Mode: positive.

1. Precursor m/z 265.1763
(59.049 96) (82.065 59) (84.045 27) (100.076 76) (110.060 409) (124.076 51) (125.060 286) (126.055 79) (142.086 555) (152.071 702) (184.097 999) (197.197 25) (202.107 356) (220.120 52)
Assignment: Best ion formula, uncertain: C11H25N2O5+. Estimated probability 0.51. Retention 2.1 min.
Peak assignments: 59.049 C3H7O+ | 82.065 C5H8N+ loss of C6H17NO5 | 100.076 C5H10NO+ loss of C6H15NO4 | 110.060 C6H8NO+ loss of C5H17NO4 | 124.076 C7H10NO+ loss of C4H15NO4 | 125.060 C7H9O2+ loss of C4H16N2O3 | 126.055 C6H8NO2+ loss of C5H17NO3 | 142.086 C7H12NO2+ loss of C4H13NO3 | 152.071 C8H10NO2+ loss of C3H15NO3 | 184.097 C9H14NO3+ loss of C2H11NO2 | 202.107 C9H16NO4+ loss of C2H9NO

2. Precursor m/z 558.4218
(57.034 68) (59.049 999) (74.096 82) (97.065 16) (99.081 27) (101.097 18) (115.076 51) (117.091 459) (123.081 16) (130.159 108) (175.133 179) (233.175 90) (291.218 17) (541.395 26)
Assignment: [M+NH4]+ of C27H56O10, probably PPG (9), CC(O)COC(C)COC(C)COC(C)COC(C)COC(C)COC(C)COC(C)COC(C)CO. Estimated probability 0.88. Retention 6.1 min.
Structure candidates for C27H56O10 [M+NH4]+, most likely first: 0.88 PPG (9), CC(O)COC(C)COC(C)COC(C)COC(C)COC(C)COC(C)COC(C)COC(C)CO | 0.12 something else
Peak assignments: 57.034 C3H5O+ | 59.049 C3H7O+ | 115.076 C6H11O2+ | 117.091 C6H13O2+ | 175.133 C9H19O3+ | 233.175 C12H25O4+

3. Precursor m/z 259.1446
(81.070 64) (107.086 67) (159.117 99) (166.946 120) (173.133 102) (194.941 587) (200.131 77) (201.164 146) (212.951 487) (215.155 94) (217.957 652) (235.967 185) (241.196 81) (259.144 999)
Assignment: Neutral losses: CO2 to 215.155. Small ions: 173.133 C13H17+, 159.117 C12H15+, 107.086 C8H11+, 81.070 C6H9+. Retention 4.9 min.

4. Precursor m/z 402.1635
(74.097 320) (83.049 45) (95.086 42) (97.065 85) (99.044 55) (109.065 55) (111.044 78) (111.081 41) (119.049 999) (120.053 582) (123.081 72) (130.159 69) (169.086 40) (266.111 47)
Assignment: Small ions: 130.159 C8H20N+, 74.097 C4H12N+. Retention 5.7 min.

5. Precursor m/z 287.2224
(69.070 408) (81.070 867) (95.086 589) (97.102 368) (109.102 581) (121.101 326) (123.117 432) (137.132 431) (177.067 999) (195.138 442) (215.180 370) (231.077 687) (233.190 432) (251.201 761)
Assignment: Likely formula C16H30O4 ([M+H]+, ion C16H31O4+). Estimated probability 0.95. Retention 5.7 min.
Peak assignments: 69.070 C5H9+ | 81.070 C6H9+ | 95.086 C7H11+ loss of C9H20O4 | 97.102 C7H13+ loss of C9H18O4 | 109.102 C8H13+ loss of C8H18O4 | 121.101 C9H13+ loss of C7H18O4 | 123.117 C9H15+ loss of C7H16O4 | 137.132 C10H17+ loss of C6H14O4 | 215.180 C16H23+ loss of H8O4 | 233.190 C16H25O+ loss of 3 H2O | 251.201 C16H27O2+ loss of 2 H2O

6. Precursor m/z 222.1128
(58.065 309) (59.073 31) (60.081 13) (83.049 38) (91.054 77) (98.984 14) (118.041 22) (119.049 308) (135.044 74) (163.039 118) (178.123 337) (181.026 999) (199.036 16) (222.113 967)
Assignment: Composition C12H16NO3+; not identified further. Estimated probability 1.00. Retention 1.6 min.
Peak assignments: 58.065 C3H8N+ loss of C9H8O3 | 91.054 C7H7+ loss of C5H9NO3 | 119.049 C8H7O+ loss of C4H9NO2 | 135.044 C8H7O2+ loss of C4H9NO | 163.039 C9H7O3+ loss of C3H9N | 178.123 C11H16NO+ loss of CO2 | 222.113 precursor

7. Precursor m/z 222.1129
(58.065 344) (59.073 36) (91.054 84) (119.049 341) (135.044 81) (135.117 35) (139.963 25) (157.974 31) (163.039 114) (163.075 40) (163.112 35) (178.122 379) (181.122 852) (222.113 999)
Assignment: Composition C12H16NO3+; not identified further. Estimated probability 0.97. Retention 5.8 min.
Peak assignments: 58.065 C3H8N+ loss of C9H8O3 | 91.054 C7H7+ loss of C5H9NO3 | 119.049 C8H7O+ loss of C4H9NO2 | 135.044 C8H7O2+ loss of C4H9NO | 135.117 C10H15+ loss of C2HNO3 | 163.039 C9H7O3+ loss of C3H9N | 163.075 C10H11O2+ loss of C2H5NO | 163.112 C11H15O+ loss of CHNO2 | 178.122 C11H16NO+ loss of CO2 | 222.113 precursor

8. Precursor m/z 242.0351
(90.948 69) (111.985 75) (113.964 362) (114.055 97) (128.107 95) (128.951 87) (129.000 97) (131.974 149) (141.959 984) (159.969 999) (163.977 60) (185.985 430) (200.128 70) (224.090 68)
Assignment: Reads as inorganic or metal-containing ion. Estimated probability 0.80. Retention 2.2 min.

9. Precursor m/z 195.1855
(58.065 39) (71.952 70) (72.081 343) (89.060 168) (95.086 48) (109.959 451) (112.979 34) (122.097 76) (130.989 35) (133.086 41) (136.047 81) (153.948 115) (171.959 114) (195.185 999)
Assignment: Small ions: 122.097 C8H12N+, 95.086 C7H11+, 72.081 C4H10N+, 58.065 C3H8N+. Retention 5.8 min.

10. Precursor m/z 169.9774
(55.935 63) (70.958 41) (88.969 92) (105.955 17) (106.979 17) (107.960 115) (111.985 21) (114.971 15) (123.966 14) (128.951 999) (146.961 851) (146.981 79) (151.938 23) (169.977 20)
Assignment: Reads as inorganic or metal-containing ion. Estimated probability 0.80. Retention 13.1 min.

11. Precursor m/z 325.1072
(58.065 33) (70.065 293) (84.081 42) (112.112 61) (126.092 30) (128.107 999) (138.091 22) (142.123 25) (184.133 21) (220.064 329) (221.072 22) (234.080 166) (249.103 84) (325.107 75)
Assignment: Small ions: 112.112 C7H14N+, 70.065 C4H8N+. Formula candidates: C11H21N2O7S+, score 0.15. Retention 2.4 min.

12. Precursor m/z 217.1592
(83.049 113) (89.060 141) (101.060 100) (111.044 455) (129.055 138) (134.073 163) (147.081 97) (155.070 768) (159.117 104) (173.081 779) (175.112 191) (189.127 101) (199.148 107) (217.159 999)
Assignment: Composition C15H21O+; not identified further. Retention 5.5 min.

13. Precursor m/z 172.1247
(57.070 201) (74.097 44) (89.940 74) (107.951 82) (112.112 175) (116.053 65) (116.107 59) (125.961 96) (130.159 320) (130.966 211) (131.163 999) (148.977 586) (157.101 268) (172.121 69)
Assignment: Small ions: 157.101 C12H13+. Retention 5.8 min.

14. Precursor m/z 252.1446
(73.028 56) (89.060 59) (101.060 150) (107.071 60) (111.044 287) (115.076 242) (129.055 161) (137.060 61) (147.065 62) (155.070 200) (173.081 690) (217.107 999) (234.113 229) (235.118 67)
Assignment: [M+NH4]+ of C10H18O6; best candidate, uncertain: 6-[2-(2-hydroxyethoxy)ethoxy]-6-oxohexanoic acid, O=C(O)CCCCC(=O)OCCOCCO. Estimated probability 0.62. Retention 3.2 min.
Structure candidates for C10H18O6 [M+NH4]+, most likely first: 0.62 6-[2-(2-hydroxyethoxy)ethoxy]-6-oxohexanoic acid, O=C(O)CCCCC(=O)OCCOCCO | 0.15 bis(2-hydroxyethyl) hexanedioate, O=C(CCCCC(=O)OCCO)OCCO | 0.23 something else
Peak assignments: 73.028 C3H5O2+ loss of C7H17NO4 | 89.060 C4H9O2+ loss of C6H13NO4 | 101.060 C5H9O2+ loss of C5H13NO4 | 107.071 C4H11O3+ loss of C6H11NO3 | 111.044 C6H7O2+ loss of C4H15NO4 | 115.076 C6H11O2+ loss of C4H11NO4 | 129.055 C6H9O3+ loss of C4H13NO3 | 137.060 C8H9O2+ loss of C2H13NO4 | 147.065 C6H11O4+ loss of C4H11NO2 | 155.070 C8H11O3+ loss of C2H11NO3 | 173.081 C8H13O4+ loss of C2H9NO2 | 217.107 C10H17O5+ loss of H2O + NH3

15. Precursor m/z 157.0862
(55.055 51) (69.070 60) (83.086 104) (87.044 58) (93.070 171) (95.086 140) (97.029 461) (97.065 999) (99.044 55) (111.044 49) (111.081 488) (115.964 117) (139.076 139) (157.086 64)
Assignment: Composition C8H13O3+; not identified further. A better scan would help confirm this. Estimated probability 0.98. Retention 2.6 min.
Peak assignments: 55.055 C4H7+ loss of C4H6O3 | 69.070 C5H9+ loss of C3H4O3 | 83.086 C6H11+ loss of C2H2O3 | 87.044 C4H7O2+ loss of C4H6O | 93.070 C7H9+ loss of CH2O2 + H2O | 95.086 C7H11+ loss of CH2O3 | 97.029 C5H5O2+ loss of C3H8O | 97.065 C6H9O+ loss of C2H4O2 | 99.044 C5H7O2+ loss of C3H6O | 111.044 C6H7O2+ loss of C2H6O | 111.081 C7H11O+ loss of CH2O2 | 139.076 C8H11O2+ loss of H2O | 157.086 precursor

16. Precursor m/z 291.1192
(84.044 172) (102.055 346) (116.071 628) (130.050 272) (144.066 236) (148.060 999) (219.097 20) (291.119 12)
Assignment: Tentatively CC(O)C(=O)NC(C)C(=O)NC(CCC(=O)O)C(=O)O or a related isomer (C11H18N2O7, [M+H]+). Estimated probability 0.69. Retention 2.2 min.
Structure candidates for C11H18N2O7 [M+H]+, most likely first: 0.69 CC(O)C(=O)NC(C)C(=O)NC(CCC(=O)O)C(=O)O | 0.31 something else
Peak assignments: 84.044 C4H6NO+ | 102.055 C4H8NO2+ loss of C7H11NO5 | 116.071 C5H10NO2+ loss of C6H9NO5 | 130.050 C5H8NO3+ loss of C6H11NO4 | 144.066 C6H10NO3+ loss of C5H9NO4 | 148.060 C5H10NO4+ loss of C6H9NO3 | 291.119 precursor

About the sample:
Source given for the study: Cyanobacteria
MS platform: Q Exactive
Preparation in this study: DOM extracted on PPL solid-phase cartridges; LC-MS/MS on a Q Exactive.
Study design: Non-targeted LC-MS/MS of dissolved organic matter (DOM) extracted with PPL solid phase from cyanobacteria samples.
Material: dissolved organic matter PPL extract
Extract: PPL solid phase extraction
Title: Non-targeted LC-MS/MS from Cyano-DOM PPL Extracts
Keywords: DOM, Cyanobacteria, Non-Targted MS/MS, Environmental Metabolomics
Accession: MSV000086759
